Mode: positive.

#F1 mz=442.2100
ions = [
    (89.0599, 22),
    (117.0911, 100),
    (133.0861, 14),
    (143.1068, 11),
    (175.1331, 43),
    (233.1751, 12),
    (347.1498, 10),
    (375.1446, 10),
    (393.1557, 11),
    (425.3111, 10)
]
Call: By mass alone: 143.1068 C8H15O2+, 133.0861 C6H13O3+, 117.0911 C6H13O2+, 89.0599 C4H9O2+. Often a marker: 89.0599 (polyethylene glycol unit); isomers are possible. Formula: undetermined. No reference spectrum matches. Retention time: 420 s.

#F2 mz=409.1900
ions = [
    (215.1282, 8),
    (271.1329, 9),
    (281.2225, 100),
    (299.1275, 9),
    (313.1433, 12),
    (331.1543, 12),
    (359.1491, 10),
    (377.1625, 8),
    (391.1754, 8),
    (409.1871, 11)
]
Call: Probably not a sample metabolite as such: calcium adduct ion, CaC17H36NO5Cl+. Retention time: 422 s.

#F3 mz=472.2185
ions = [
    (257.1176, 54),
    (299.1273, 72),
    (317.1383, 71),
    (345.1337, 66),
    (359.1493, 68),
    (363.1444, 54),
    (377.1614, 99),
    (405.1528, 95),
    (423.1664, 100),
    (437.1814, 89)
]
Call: Ion C22H34NO10+, likely [M+NH4]+ of C22H30O10; structure open. Retention time: 424 s.

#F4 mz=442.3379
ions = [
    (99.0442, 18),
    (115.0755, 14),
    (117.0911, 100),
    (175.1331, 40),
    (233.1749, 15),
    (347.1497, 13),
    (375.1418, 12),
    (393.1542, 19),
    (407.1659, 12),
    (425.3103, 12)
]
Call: Likely PPG (7), CC(O)COC(C)COC(C)COC(C)COC(C)COC(C)COC(C)CO or a close isomer (C21H44O8, [M+NH4]+). Class: Organooxygen compounds. Retention time: 425 s.
Ranked candidates for C21H44O8 [M+NH4]+: PPG (7), CC(O)COC(C)COC(C)COC(C)COC(C)COC(C)COC(C)CO 10% | not listed 90%
Peak assignments: 425.3103 C21H45O8+ (NH3 lost) | 233.1749 C12H25O4+ | 175.1331 C9H19O3+ | 117.0911 C6H13O2+ | 115.0755 C6H11O2+ | 99.0442 C5H7O2+

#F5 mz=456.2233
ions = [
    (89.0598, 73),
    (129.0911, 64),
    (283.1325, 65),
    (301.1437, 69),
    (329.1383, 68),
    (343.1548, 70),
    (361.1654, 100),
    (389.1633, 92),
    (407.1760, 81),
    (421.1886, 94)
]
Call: Ion C22H34NO9+, likely [M+NH4]+ of C22H30O9; structure open. Retention time: 427 s.

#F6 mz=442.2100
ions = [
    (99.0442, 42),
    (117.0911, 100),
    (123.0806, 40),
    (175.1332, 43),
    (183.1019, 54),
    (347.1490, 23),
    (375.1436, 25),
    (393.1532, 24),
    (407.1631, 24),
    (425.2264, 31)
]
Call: By mass alone: 123.0806 C8H11O+, 117.0911 C6H13O2+, 99.0442 C5H7O2+. Formula: undetermined. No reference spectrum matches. Retention time: 427 s.

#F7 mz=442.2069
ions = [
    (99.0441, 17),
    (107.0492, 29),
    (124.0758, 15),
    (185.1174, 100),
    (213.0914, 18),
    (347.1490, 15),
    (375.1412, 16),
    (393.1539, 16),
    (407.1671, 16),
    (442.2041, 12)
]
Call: Ion C21H32NO9+, likely [M+NH4]+ of C21H28O9; structure open. Retention time: 433 s.
Peak assignments: 442.2041 precursor | 393.1539 C20H25O8+ (CH7NO lost) | 347.1490 C19H23O6+ (C2H9NO3 lost) | 213.0914 C14H13O2+ | 185.1174 C10H17O3+ | 107.0492 C7H7O+ | 99.0441 C5H7O2+

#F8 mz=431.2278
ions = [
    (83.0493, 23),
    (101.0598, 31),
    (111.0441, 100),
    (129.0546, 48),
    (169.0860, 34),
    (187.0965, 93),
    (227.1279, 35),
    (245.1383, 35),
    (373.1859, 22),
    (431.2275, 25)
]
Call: Ion C21H35O9+, likely [M+H]+ of C21H34O9; structure open. Retention time: 433 s.
Peak assignments: 431.2275 precursor | 373.1859 C18H29O8+ (C3H6O lost) | 245.1383 C12H21O5+ | 227.1279 C12H19O4+ | 187.0965 C9H15O4+ | 169.0860 C9H13O3+ | 129.0546 C6H9O3+ | 111.0441 C6H7O2+ | 101.0598 C5H9O2+ | 83.0493 C5H7O+

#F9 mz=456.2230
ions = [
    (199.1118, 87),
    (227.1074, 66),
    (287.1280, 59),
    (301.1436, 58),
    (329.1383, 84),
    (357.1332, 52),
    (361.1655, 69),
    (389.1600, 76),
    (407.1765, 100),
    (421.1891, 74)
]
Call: Composition C22H34NO9+; not identified further. Retention time: 435 s.
Peak assignments: 389.1600 C21H25O7+ (CH9NO2 lost) | 361.1655 C20H25O6+ (C2H9NO3 lost) | 357.1332 C20H21O6+ (C2H13NO3 lost) | 329.1383 C19H21O5+ | 227.1074 C15H15O2+ | 199.1118 C14H15O+

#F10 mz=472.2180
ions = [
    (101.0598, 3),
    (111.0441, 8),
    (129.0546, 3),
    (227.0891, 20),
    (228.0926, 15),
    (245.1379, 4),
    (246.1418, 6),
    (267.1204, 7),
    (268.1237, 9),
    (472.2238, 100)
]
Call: By mass alone: 129.0546 C6H9O3+, 111.0441 C6H7O2+, 101.0598 C5H9O2+. Formula: undetermined. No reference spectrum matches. Retention time: 437 s.

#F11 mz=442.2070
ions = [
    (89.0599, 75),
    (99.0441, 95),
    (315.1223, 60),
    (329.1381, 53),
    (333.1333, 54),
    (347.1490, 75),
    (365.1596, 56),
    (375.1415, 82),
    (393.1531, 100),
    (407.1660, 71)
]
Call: Composition C21H32NO9+; not identified further. Retention time: 438 s.
Peak assignments: 365.1596 C19H25O7+ (C2H7NO2 lost) | 347.1490 C19H23O6+ (C2H9NO3 lost) | 333.1333 C18H21O6+ | 329.1381 C19H21O5+ | 315.1223 C18H19O5+ | 99.0441 C5H7O2+ | 89.0599 C4H9O2+

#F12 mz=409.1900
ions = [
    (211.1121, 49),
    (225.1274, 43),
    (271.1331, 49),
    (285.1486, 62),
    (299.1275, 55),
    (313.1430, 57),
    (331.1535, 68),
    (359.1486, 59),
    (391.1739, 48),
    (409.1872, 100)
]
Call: Probably not a sample metabolite as such: calcium adduct ion, CaC17H36NO5Cl+. Retention time: 440 s.

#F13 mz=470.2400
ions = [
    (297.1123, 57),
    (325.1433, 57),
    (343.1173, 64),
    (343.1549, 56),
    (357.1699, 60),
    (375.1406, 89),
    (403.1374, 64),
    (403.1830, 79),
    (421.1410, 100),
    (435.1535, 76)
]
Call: Composition C23H36NO9+; not identified further. Retention time: 440 s.

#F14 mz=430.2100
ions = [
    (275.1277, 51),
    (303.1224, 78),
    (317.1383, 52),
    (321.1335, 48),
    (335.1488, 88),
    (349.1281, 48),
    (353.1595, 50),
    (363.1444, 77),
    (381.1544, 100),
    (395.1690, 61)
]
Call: Formula: undetermined. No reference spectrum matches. Retention time: 445 s.

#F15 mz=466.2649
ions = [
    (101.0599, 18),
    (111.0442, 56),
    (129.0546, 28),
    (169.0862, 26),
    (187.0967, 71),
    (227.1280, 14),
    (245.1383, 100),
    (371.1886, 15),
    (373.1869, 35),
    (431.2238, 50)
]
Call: Ion C21H40NO10+, likely [M+NH4]+ of C21H36O10; structure open. Retention time: 446 s.
Peak assignments: 373.1869 C18H29O8+ (C3H11NO2 lost) | 245.1383 C12H21O5+ | 227.1280 C12H19O4+ | 187.0967 C9H15O4+ | 169.0862 C9H13O3+ | 129.0546 C6H9O3+ | 111.0442 C6H7O2+ | 101.0599 C5H9O2+

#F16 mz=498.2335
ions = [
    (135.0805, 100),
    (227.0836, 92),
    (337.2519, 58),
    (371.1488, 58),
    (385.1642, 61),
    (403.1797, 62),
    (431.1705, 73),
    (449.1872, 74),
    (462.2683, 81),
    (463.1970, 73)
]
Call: Composition C24H36NO10+; not identified further. This scan alone may not settle the call. Retention time: 446 s.

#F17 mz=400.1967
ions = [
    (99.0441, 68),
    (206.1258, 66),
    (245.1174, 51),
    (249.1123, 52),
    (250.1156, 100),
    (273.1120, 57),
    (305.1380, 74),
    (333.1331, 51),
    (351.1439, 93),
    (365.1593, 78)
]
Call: Composition C19H30NO8+; not identified further. Retention time: 447 s.
Peak assignments: 365.1593 C19H25O7+ (H2O + NH3 lost) | 351.1439 C18H23O7+ (CH7NO lost) | 333.1331 C18H21O6+ (CH9NO2 lost) | 305.1380 C17H21O5+ (C2H9NO3 lost) | 273.1120 C16H17O4+ | 249.1123 C14H17O4+ | 99.0441 C5H7O2+

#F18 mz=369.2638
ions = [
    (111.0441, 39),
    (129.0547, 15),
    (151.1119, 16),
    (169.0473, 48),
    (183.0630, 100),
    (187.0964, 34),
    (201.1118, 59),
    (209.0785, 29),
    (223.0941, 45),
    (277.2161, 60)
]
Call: Composition C21H37O5+; not identified further. Class: Fatty Acyls. This scan alone may not settle the call. Retention time: 452 s.
Peak assignments: 277.2161 C18H29O2+ (C3H8O3 lost) | 201.1118 C10H17O4+ | 187.0964 C9H15O4+ | 151.1119 C10H15O+ | 129.0547 C6H9O3+ | 111.0441 C6H7O2+

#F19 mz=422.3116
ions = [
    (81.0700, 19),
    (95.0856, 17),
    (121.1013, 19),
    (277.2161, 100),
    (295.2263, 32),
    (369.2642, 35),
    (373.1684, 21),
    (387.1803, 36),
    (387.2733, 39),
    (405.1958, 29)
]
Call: Tentatively the lipid MG 18:1;O3 (C21H40O7, [M+NH4]+). Retention time: 453 s.
Peak assignments: 387.2733 C21H39O6+ (H2O + NH3 lost) | 369.2642 C21H37O5+ (2 H2O + NH3 lost) | 295.2263 C18H31O3+ | 277.2161 C18H29O2+ | 121.1013 C9H13+ | 95.0856 C7H11+ | 81.0700 C6H9+

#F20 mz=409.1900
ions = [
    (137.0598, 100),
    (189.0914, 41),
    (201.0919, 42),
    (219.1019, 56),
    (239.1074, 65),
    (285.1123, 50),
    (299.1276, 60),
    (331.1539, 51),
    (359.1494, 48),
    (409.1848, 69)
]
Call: Probably not a sample metabolite as such: calcium adduct ion, CaC18H31N3O5+. Retention time: 454 s.

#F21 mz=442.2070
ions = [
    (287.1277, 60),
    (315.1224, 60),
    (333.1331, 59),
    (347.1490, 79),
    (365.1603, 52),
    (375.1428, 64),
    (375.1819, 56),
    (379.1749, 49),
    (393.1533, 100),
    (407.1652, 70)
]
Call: Ion C21H32NO9+, likely [M+NH4]+ of C21H28O9; structure open. Retention time: 457 s.
Peak assignments: 379.1749 C20H27O7+ (CH5NO2 lost) | 365.1603 C19H25O7+ (C2H7NO2 lost) | 347.1490 C19H23O6+ (C2H9NO3 lost) | 333.1331 C18H21O6+ | 315.1224 C18H19O5+

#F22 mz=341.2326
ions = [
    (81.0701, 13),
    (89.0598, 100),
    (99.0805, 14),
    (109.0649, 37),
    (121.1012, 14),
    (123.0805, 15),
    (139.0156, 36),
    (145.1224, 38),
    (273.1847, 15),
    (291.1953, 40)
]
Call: Ion C19H33O5+, likely [M+H]+ of C19H32O5; structure open. Retention time: 458 s.
Peak assignments: 291.1953 C18H27O3+ (CH6O2 lost) | 273.1847 C18H25O2+ (CH8O3 lost) | 145.1224 C8H17O2+ | 123.0805 C8H11O+ | 121.1012 C9H13+ | 109.0649 C7H9O+ | 99.0805 C6H11O+ | 81.0701 C6H9+

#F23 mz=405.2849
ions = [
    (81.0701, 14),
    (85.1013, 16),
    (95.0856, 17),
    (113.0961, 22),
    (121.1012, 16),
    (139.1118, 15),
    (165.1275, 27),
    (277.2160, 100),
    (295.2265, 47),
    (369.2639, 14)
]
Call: Tentatively the lipid MG 18:1;O3 (C21H40O7, [M+H]+). Retention time: 458 s.
Peak assignments: 369.2639 C21H37O5+ (2 H2O lost) | 295.2265 C18H31O3+ | 277.2160 C18H29O2+ | 165.1275 C11H17O+ | 139.1118 C9H15O+ | 121.1012 C9H13+ | 113.0961 C7H13O+ | 95.0856 C7H11+ | 85.1013 C6H13+ | 81.0701 C6H9+

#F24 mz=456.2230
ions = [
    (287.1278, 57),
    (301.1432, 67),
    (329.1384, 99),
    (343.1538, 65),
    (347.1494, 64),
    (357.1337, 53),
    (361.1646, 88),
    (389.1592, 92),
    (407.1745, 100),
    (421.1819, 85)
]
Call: Ion C22H34NO9+, likely [M+NH4]+ of C22H30O9; structure open. Retention time: 461 s.
Peak assignments: 389.1592 C21H25O7+ (CH9NO2 lost) | 361.1646 C20H25O6+ (C2H9NO3 lost) | 357.1337 C20H21O6+ (C2H13NO3 lost) | 347.1494 C19H23O6+ | 343.1538 C20H23O5+ | 329.1384 C19H21O5+

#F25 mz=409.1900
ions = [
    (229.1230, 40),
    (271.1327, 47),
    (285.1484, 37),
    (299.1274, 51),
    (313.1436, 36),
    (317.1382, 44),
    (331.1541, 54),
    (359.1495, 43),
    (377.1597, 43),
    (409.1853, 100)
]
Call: Probably not a sample metabolite as such: calcium adduct ion, CaC17H36NO5Cl+. Retention time: 461 s.

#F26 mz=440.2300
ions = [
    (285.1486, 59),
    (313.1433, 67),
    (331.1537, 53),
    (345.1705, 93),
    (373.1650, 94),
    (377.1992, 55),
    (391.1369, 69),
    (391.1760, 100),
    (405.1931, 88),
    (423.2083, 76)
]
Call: Ion C22H34NO8+, likely [M+NH4]+ of C22H30O8; structure open. Retention time: 462 s.

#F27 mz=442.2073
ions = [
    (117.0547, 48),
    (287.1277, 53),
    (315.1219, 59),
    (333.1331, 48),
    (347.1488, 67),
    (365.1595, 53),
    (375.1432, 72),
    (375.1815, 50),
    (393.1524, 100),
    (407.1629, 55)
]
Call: Ion C21H32NO9+, likely [M+NH4]+ of C21H28O9; structure open. Retention time: 462 s.
Peak assignments: 375.1432 C20H23O7+ (CH9NO2 lost) | 365.1595 C19H25O7+ (C2H7NO2 lost) | 347.1488 C19H23O6+ (C2H9NO3 lost) | 333.1331 C18H21O6+ | 315.1219 C18H19O5+ | 117.0547 C5H9O3+

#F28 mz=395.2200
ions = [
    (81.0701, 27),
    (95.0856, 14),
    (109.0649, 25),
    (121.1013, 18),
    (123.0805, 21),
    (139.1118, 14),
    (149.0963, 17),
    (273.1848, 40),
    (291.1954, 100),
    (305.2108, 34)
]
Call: Tentative composition C19H36ClO6+. This ion alone may not settle the call. Retention time: 464 s.
Peak assignments: 305.2108 C19H29O3+ (H7ClO3 lost) | 291.1954 C18H27O3+ | 273.1848 C18H25O2+ | 149.0963 C10H13O+ | 139.1118 C9H15O+ | 123.0805 C8H11O+ | 121.1013 C9H13+ | 109.0649 C7H9O+ | 95.0856 C7H11+ | 81.0701 C6H9+

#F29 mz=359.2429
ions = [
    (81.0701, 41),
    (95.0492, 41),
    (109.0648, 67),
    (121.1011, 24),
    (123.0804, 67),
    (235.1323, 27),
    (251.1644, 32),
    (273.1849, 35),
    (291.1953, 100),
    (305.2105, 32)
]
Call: Ion C19H35O6+, likely [M+H]+ of C19H34O6; structure open. This scan alone may not settle the call. Retention time: 470 s.
Peak assignments: 305.2105 C19H29O3+ (3 H2O lost) | 291.1953 C18H27O3+ (CH8O3 lost) | 273.1849 C18H25O2+ (CH10O4 lost) | 123.0804 C8H11O+ | 121.1011 C9H13+ | 109.0648 C7H9O+ | 95.0492 C6H7O+ | 81.0701 C6H9+

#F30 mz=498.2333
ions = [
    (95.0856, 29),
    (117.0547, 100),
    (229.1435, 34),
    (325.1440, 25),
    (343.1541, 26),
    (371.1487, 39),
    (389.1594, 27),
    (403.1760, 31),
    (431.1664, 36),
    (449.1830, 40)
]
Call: Tentative composition C24H36NO10+. Retention time: 472 s.
Peak assignments: 403.1760 C22H27O7+ (C2H9NO3 lost) | 389.1594 C21H25O7+ | 371.1487 C21H23O6+ | 229.1435 C12H21O4+ | 117.0547 C5H9O3+ | 95.0856 C7H11+

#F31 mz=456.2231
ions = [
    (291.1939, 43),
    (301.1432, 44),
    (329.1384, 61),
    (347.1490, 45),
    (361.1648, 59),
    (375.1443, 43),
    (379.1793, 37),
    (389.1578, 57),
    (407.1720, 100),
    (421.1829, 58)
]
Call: Ion C22H34NO9+, likely [M+NH4]+ of C22H30O9; structure open. Retention time: 473 s.
Peak assignments: 375.1443 C20H23O7+ (C2H11NO2 lost) | 361.1648 C20H25O6+ (C2H9NO3 lost) | 347.1490 C19H23O6+ | 329.1384 C19H21O5+

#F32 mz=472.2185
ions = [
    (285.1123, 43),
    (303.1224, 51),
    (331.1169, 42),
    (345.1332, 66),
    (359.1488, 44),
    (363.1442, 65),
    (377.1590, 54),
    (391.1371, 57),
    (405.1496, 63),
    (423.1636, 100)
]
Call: Composition C22H34NO10+; not identified further. Retention time: 474 s.
Peak assignments: 377.1590 C20H25O7+ (C2H9NO3 lost) | 363.1442 C19H23O7+ | 359.1488 C20H23O6+ | 345.1332 C19H21O6+

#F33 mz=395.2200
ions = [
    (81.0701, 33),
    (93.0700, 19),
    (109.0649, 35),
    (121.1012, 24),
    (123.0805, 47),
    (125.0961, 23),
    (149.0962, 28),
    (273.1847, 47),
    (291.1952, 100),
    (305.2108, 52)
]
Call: Tentative composition C19H36ClO6+. This ion alone may not settle the call. Retention time: 478 s.
Peak assignments: 305.2108 C19H29O3+ (H7ClO3 lost) | 291.1952 C18H27O3+ | 273.1847 C18H25O2+ | 149.0962 C10H13O+ | 125.0961 C8H13O+ | 123.0805 C8H11O+ | 121.1012 C9H13+ | 109.0649 C7H9O+ | 93.0700 C7H9+ | 81.0701 C6H9+

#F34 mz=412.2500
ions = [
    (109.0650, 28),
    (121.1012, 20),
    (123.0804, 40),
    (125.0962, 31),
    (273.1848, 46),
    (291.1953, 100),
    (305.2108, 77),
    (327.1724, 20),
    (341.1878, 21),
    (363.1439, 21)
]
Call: By mass alone: 125.0962 C8H13O+, 123.0804 C8H11O+, 121.1012 C9H13+, 109.0650 C7H9O+. Formula: undetermined. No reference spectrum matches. Retention time: 478 s.

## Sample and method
Source given for the study: environmental samples
MS platform: Q Exactive
Extract: solid-phase extraction (PPL)
Setting: coral reef, Moorea
Material: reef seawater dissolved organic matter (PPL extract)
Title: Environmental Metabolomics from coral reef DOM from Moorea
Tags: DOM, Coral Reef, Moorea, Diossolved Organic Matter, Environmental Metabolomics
